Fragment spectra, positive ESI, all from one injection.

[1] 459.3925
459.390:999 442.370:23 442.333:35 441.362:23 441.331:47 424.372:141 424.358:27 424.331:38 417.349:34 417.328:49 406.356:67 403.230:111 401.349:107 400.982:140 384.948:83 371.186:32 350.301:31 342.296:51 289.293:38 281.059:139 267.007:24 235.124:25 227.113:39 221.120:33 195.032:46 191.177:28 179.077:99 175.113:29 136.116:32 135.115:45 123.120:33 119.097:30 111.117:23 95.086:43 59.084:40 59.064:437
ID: Low-mass fragments fit 111.117 C8H15+, 95.086 C7H11+. No formula scored well. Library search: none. Retention 219 s.

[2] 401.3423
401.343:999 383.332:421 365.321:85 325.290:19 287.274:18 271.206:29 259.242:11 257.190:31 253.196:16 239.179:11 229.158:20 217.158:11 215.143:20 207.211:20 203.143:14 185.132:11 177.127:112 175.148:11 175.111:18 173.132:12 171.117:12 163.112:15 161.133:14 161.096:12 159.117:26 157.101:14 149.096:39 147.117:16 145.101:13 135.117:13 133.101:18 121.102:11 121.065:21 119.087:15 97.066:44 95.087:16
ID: [M+H]+ of C27H44O2; best candidate, uncertain: 7-alpha-hydroxy-4-cholesten-3-one, CC(C)CCCC(C)C1CCC2C3C(O)CC4=CC(=O)CCC4(C)C3CCC12C. Estimated probability 0.52. Retention 216 s.
Peak assignments: 121.065 = C8H9O+; 133.101 = C10H13+; 149.096 = C10H13O+; 159.117 = C12H15+; 175.111 = C12H15O+; 177.127 = C12H17O+; 207.211 = C15H27+; 215.143 = C15H19O+; 229.158 = C16H21O+; 257.190 = C18H25O+; 271.206 = C19H27O+; 287.274 = C21H35+; 325.290 = C24H37+ (C3H8O2 lost); 365.321 = C27H41+ (2 H2O lost); 383.332 = C27H43O+ (H2O lost); 401.343 = precursor
Possible structures for C27H44O2 [M+H]+ (probability): 7-alpha-hydroxy-4-cholesten-3-one, CC(C)CCCC(C)C1CCC2C3C(O)CC4=CC(=O)CCC4(C)C3CCC12C (52%); CC(C)CCCC(C)C1CC(O)C2C3CC=C4CC(=O)CCC4(C)C3CCC12C (7%); CC(C)CCCC(C)C1CCC2C3CCC4=CC(=O)CCC4(C)C3C(O)CC12C (5%); CC(C)CCCC(C)C1CCC2C3CC(O)C4=CC(=O)CCC4(C)C3CCC12C (5%); alfacalcidol, C=C1C(=CC=C2CCCC3(C)C2CCC3C(C)CCCC(C)C)CC(O)CC1O (4%); not listed (27%)

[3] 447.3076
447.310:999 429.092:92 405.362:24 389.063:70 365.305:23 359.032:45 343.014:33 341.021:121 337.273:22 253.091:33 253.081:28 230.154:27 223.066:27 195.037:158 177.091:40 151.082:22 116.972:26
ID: Ion formula probably C25H44NaO5+. This ion alone may not settle the call. Retention 207 s.

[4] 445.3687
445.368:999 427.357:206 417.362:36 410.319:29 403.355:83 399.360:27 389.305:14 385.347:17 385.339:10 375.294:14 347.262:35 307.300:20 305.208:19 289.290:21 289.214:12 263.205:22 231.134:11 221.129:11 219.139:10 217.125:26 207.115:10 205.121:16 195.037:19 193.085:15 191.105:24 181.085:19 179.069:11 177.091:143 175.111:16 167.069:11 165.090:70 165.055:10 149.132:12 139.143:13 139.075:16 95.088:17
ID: Composition C29H49O3+; not identified further. A better scan would help confirm this. Estimated probability 0.98. Retention 207 s.
Peak assignments: 139.075 = C8H11O2+; 149.132 = C11H17+; 165.055 = C9H9O3+; 175.111 = C12H15O+; 177.091 = C11H13O2+; 219.139 = C14H19O2+; 289.290 = C21H37+; 307.300 = C21H39O+; 385.347 = C27H45O+ (C2H4O2 lost); 389.305 = C25H41O3+ (C4H8 lost); 427.357 = C29H47O2+ (H2O lost); 445.368 = precursor
Possible structures for C29H48O3 [M+H]+ (probability): Cc1c(C)c2c(c(C)c1O)CC(=O)C(C)(CCCC(C)CCCC(C)CCCC(C)C)O2 (8%); Cc1c(C)c2c(c(C)c1O)CCC(C)(CCCC(C)CCCC(C)CCCC1(C)CO1)O2 (in silico) (6%); Cc1c(C)c2c(c(C)c1O)CCC(C)(CCCC(C)CCCC(C)CCC1OC1(C)C)O2 (in silico) (3%); not listed (83%)

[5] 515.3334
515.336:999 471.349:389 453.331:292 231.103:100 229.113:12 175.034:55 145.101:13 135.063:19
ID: Ion formula probably C29H48NaO6+. A better scan would help confirm this. Retention 208 s.

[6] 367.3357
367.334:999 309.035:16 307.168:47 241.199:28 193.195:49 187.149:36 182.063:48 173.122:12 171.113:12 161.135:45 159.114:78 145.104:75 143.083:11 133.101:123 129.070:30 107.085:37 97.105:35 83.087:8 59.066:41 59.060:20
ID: Ion formula probably C27H43+. Retention 213 s.

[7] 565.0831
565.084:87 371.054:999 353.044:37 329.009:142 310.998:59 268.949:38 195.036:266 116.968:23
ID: Ranked ion formulas (unconfirmed): C27H22N2O8PS+, score 0.13. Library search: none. Retention 215 s.

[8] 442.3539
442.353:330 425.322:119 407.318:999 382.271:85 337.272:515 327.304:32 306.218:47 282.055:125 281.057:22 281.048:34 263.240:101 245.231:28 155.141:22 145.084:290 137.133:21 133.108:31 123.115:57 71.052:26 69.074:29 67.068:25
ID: Neutral losses: H2O + NH3 to 407.318. Ranked ion formulas (unconfirmed): C25H48NO5+, score 0.67. Under C25H48NO5+: fragment formulas: 407.318 C25H43O4+, 337.272 C21H37O3+. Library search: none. Retention 207 s.

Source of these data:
Organism listed for the study: Homo sapiens/Rattus norvegicus
Method: QTOF positive mode
Study: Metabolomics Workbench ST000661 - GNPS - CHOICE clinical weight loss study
